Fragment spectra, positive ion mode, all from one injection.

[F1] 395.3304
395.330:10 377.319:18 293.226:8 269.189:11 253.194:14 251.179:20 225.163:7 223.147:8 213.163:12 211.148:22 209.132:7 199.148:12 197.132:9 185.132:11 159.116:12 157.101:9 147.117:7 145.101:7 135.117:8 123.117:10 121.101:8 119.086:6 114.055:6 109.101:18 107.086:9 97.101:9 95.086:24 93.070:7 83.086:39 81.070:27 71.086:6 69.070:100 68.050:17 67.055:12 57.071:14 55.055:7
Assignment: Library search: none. Formula: undetermined. By mass alone: 159.116 C12H15+, 157.101 C12H13+, 147.117 C11H15+, 145.101 C11H13+, 135.117 C10H15+, 123.117 C9H15+, 119.086 C9H11+, 114.055 C5H8NO2+, 109.101 C8H13+, 107.086 C8H11+, 97.101 C7H13+, 95.086 C7H11+, 93.070 C7H9+. Retention time: 59.0 min.

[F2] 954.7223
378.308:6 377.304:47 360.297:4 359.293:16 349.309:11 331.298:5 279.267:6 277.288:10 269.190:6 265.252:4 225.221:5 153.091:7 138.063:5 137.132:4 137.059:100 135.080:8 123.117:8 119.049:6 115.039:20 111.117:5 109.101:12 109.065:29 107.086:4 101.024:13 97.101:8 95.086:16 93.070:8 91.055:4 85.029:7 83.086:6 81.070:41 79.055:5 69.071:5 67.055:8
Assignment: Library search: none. Formula: undetermined. By mass alone: 137.059 C8H9O2+, 135.080 C9H11O+, 123.117 C9H15+, 115.039 C5H7O3+, 109.101 C8H13+, 109.065 C7H9O+, 101.024 C4H5O3+, 97.101 C7H13+, 95.086 C7H11+, 93.070 C7H9+, 85.029 C4H5O2+. Retention time: 59.1 min.

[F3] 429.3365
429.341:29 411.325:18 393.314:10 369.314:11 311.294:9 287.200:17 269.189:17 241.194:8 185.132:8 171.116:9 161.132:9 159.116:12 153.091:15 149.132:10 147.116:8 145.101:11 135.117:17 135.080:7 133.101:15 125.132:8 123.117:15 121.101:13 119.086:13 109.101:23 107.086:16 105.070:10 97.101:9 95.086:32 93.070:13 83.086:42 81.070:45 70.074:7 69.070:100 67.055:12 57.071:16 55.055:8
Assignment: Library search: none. Formula: undetermined. By mass alone: 171.116 C13H15+, 161.132 C12H17+, 159.116 C12H15+, 153.091 C9H13O2+, 149.132 C11H17+, 147.116 C11H15+, 145.101 C11H13+, 135.117 C10H15+, 135.080 C9H11O+, 133.101 C10H13+, 125.132 C9H17+, 123.117 C9H15+, 119.086 C9H11+, 109.101 C8H13+, 107.086 C8H11+, 105.070 C8H9+, 97.101 C7H13+, 95.086 C7H11+, 93.070 C7H9+. Retention time: 59.1 min.

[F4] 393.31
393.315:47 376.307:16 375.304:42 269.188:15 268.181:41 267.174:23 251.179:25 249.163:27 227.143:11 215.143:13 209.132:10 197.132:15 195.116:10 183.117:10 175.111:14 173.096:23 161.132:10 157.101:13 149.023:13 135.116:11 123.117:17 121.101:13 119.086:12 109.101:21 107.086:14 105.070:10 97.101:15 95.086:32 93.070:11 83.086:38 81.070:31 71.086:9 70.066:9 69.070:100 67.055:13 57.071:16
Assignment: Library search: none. Formula: undetermined. By mass alone: 161.132 C12H17+, 157.101 C12H13+, 149.023 C8H5O3+, 135.116 C10H15+, 123.117 C9H15+, 119.086 C9H11+, 109.101 C8H13+, 107.086 C8H11+, 105.070 C8H9+, 97.101 C7H13+, 95.086 C7H11+, 93.070 C7H9+. Retention time: 59.1 min.

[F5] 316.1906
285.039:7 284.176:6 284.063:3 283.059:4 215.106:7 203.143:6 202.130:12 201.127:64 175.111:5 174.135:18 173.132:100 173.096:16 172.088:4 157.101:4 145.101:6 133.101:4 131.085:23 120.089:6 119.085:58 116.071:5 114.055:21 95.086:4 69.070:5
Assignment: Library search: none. Formula: undetermined. By mass alone: 173.132 C13H17+, 145.101 C11H13+, 131.085 C10H11+, 119.085 C9H11+, 116.071 C5H10NO2+, 114.055 C5H8NO2+. Retention time: 59.1 min.

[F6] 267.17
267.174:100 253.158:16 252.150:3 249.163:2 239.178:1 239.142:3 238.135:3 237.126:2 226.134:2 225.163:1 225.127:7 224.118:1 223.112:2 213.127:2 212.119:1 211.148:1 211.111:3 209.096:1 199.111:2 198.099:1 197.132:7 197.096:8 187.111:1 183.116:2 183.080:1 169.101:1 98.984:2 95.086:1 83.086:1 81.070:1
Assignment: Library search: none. Formula: undetermined. By mass alone: 95.086 C7H11+. Retention time: 59.1 min.

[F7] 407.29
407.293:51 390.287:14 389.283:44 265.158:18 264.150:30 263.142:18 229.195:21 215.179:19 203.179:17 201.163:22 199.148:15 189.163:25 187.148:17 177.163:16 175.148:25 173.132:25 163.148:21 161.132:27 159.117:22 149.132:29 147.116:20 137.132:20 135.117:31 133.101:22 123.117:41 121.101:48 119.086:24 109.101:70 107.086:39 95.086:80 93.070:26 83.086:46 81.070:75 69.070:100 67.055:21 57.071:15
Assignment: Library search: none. Formula: undetermined. By mass alone: 173.132 C13H17+, 163.148 C12H19+, 161.132 C12H17+, 159.117 C12H15+, 149.132 C11H17+, 147.116 C11H15+, 137.132 C10H17+, 135.117 C10H15+, 133.101 C10H13+, 123.117 C9H15+, 119.086 C9H11+, 109.101 C8H13+, 107.086 C8H11+, 95.086 C7H11+, 93.070 C7H9+. Retention time: 59.1 min.

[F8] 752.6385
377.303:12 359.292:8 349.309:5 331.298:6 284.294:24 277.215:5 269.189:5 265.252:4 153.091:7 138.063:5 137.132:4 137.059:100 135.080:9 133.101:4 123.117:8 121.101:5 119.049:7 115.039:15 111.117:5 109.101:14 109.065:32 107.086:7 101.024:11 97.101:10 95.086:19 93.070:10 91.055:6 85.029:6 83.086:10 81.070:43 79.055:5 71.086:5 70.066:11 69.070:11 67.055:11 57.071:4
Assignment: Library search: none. Formula: undetermined. By mass alone: 153.091 C9H13O2+, 137.059 C8H9O2+, 135.080 C9H11O+, 123.117 C9H15+, 115.039 C5H7O3+, 109.101 C8H13+, 109.065 C7H9O+, 107.086 C8H11+, 101.024 C4H5O3+, 97.101 C7H13+, 95.086 C7H11+, 93.070 C7H9+. Retention time: 59.1 min.

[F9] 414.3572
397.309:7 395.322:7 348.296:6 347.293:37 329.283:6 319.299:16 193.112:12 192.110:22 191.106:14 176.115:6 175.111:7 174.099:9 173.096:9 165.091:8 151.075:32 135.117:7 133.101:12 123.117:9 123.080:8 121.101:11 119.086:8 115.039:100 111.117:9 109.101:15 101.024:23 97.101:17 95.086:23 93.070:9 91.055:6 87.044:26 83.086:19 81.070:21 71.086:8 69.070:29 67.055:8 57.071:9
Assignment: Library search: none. Formula: undetermined. By mass alone: 135.117 C10H15+, 133.101 C10H13+, 123.117 C9H15+, 123.080 C8H11O+, 119.086 C9H11+, 115.039 C5H7O3+, 111.117 C8H15+, 109.101 C8H13+, 101.024 C4H5O3+, 97.101 C7H13+, 95.086 C7H11+, 93.070 C7H9+, 91.055 C7H7+. Retention time: 59.1 min.

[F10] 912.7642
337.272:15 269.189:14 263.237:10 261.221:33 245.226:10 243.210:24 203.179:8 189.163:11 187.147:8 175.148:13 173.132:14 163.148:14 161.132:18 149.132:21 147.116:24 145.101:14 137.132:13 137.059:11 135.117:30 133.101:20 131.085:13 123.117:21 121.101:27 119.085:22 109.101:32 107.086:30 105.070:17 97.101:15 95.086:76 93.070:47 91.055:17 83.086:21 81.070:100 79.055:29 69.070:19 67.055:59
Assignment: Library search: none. Formula: undetermined. By mass alone: 173.132 C13H17+, 163.148 C12H19+, 161.132 C12H17+, 149.132 C11H17+, 147.116 C11H15+, 145.101 C11H13+, 137.132 C10H17+, 137.059 C8H9O2+, 135.117 C10H15+, 133.101 C10H13+, 131.085 C10H11+, 123.117 C9H15+, 119.085 C9H11+, 109.101 C8H13+, 107.086 C8H11+, 105.070 C8H9+, 97.101 C7H13+, 95.086 C7H11+, 93.070 C7H9+, 91.055 C7H7+. Often a marker: 91.055 (benzyl or tropylium); isomers are possible. Retention time: 59.1 min.

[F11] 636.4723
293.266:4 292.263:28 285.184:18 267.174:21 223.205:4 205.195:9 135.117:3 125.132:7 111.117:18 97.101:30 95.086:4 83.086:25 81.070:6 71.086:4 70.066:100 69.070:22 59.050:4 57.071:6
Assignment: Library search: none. Formula: undetermined. By mass alone: 125.132 C9H17+, 111.117 C8H15+, 97.101 C7H13+. Retention time: 59.2 min.

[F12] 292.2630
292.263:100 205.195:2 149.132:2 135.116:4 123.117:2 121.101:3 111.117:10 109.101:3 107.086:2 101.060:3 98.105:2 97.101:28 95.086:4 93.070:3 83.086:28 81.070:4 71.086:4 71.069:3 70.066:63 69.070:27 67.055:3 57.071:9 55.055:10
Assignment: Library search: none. Formula: undetermined. By mass alone: 135.116 C10H15+, 111.117 C8H15+, 97.101 C7H13+, 95.086 C7H11+. Retention time: 59.2 min.

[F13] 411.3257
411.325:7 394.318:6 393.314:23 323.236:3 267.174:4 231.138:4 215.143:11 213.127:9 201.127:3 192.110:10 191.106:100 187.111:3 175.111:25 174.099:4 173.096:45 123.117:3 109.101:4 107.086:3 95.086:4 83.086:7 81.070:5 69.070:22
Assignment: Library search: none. Formula: undetermined. Retention time: 59.2 min.

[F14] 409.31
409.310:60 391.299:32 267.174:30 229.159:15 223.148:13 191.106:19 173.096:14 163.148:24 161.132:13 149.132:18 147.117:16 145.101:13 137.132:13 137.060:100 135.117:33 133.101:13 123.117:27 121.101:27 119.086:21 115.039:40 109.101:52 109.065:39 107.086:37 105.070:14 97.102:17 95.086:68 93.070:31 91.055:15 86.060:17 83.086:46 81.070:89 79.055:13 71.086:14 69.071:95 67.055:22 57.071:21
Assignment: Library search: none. Formula: undetermined. By mass alone: 163.148 C12H19+, 161.132 C12H17+, 149.132 C11H17+, 147.117 C11H15+, 145.101 C11H13+, 137.132 C10H17+, 137.060 C8H9O2+, 135.117 C10H15+, 133.101 C10H13+, 123.117 C9H15+, 119.086 C9H11+, 115.039 C5H7O3+, 109.101 C8H13+, 109.065 C7H9O+, 107.086 C8H11+, 105.070 C8H9+. Retention time: 59.2 min.

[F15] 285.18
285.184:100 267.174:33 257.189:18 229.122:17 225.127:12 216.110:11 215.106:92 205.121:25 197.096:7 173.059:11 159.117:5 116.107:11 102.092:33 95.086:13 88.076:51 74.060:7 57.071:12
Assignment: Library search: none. Formula: undetermined. By mass alone: 116.107 C6H14NO+, 102.092 C5H12NO+, 95.086 C7H11+, 88.076 C4H10NO+. Retention time: 59.2 min.

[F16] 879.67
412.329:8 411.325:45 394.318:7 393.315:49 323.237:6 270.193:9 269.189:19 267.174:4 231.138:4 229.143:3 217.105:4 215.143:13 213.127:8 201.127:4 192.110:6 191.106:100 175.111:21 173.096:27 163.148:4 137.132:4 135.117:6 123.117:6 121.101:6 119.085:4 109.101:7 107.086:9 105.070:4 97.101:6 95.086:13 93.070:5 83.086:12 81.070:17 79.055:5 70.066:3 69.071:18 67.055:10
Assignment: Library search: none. Formula: undetermined. By mass alone: 135.117 C10H15+, 123.117 C9H15+, 109.101 C8H13+, 107.086 C8H11+, 97.101 C7H13+, 95.086 C7H11+. Retention time: 59.2 min.

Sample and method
Organism or sample type: Aspergillus wentii
Acquired on: Q Exactive
Study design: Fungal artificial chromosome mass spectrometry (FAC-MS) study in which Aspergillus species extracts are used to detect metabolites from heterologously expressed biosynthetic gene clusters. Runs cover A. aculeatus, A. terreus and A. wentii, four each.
Study: FAC-MS A terreus
